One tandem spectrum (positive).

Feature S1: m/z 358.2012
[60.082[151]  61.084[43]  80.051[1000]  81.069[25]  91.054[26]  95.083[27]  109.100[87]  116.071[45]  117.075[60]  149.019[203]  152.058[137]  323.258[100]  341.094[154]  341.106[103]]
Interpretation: By mass alone: 80.051 C5H6N+, 60.082 C3H10N+. It comes off at 454 s.

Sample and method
Source given for the study: unidentified soil organisms
Mass spectrometer: TripleTOF 5600
Method: positive mode, TripleTOF 5600
Material: soil
Title: Nitrogen deposition soil samples
Tags: untargeted soil metabolomics
